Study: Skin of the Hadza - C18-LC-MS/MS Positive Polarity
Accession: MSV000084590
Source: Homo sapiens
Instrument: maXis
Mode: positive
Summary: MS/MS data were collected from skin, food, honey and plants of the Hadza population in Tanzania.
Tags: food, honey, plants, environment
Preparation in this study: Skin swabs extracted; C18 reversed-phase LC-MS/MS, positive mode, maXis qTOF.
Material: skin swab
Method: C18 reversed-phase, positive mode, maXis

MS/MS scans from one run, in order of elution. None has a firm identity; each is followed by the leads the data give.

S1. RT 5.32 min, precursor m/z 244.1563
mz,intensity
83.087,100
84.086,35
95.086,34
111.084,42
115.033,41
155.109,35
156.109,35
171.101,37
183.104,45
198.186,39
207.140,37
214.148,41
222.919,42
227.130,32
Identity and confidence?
Best ion formula, uncertain: C12H22NO4+. A better scan would help confirm this. Some main peaks are unassigned, so the spectrum may be mixed.

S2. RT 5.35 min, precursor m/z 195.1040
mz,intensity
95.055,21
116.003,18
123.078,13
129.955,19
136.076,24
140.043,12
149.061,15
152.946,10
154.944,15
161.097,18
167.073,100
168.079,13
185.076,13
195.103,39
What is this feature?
Composition C11H15O3+; not identified further. A better scan would help confirm this. Some main peaks are unassigned, so the spectrum may be mixed.

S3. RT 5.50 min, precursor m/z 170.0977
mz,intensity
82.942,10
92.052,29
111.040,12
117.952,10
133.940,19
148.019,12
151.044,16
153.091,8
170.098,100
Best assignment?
Best ion formula, uncertain: C12H12N+. A better scan would help confirm this.

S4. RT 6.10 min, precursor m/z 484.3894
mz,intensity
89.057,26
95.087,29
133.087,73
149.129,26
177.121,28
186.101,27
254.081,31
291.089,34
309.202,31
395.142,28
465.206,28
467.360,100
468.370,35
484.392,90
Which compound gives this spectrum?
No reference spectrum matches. Tentative formulas, best first: C23H55N3O5P+ 0.38. Precursor loses NH3 to 467.360. By mass alone: 95.087 C7H11+.

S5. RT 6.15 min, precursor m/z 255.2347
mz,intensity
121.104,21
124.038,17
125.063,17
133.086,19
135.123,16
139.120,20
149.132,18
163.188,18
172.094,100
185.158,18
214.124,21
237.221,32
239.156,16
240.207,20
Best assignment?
Best ion formula, uncertain: C16H31O2+. The call may need more than this one scan. Some main peaks are unassigned, so the spectrum may be mixed.

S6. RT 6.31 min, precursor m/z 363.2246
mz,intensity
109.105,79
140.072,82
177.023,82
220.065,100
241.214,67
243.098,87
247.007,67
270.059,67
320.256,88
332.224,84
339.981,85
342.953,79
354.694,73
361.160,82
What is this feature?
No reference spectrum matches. No formula scored well. By mass alone: 140.072 C7H10NO2+.

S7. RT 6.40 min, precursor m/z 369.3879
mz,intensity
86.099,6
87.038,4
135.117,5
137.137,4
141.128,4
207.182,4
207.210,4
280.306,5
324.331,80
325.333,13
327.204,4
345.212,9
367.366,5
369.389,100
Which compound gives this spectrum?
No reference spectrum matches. No formula scored well. Precursor loses C2H7N to 324.331. By mass alone: 135.117 C10H15+.

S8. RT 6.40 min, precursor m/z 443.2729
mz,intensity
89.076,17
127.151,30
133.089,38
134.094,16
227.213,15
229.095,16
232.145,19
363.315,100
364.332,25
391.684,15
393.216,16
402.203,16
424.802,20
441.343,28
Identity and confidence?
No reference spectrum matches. No formula scored well. Precursor loses SO3 to 363.315.

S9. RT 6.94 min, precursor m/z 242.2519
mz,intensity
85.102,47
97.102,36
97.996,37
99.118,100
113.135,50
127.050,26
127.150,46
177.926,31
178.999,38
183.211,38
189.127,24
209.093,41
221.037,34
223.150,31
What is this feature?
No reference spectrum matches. No formula scored well.

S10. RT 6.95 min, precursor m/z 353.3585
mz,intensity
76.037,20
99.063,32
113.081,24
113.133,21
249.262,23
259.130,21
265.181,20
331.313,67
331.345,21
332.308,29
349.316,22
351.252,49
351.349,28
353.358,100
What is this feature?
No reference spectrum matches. No formula scored well. By mass alone: 113.133 C8H17+, 113.081 C4H9N4+.

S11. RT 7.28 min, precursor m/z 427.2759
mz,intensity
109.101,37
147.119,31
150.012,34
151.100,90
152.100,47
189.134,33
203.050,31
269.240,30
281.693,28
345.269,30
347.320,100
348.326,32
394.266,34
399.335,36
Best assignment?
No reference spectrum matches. No formula scored well. Precursor loses SO3 to 347.320.

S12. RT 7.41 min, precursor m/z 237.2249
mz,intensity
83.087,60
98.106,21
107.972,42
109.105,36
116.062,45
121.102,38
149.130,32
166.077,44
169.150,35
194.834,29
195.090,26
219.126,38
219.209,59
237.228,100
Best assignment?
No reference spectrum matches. No formula scored well.

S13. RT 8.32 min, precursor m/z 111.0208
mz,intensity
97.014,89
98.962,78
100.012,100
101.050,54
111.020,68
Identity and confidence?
Best ion formula, uncertain: C2H8O3P+.

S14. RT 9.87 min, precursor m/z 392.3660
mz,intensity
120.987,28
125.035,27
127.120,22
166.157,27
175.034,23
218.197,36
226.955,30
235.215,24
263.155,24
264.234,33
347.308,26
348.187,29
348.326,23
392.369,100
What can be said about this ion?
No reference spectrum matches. No formula scored well. Precursor loses C2H7N to 347.308.
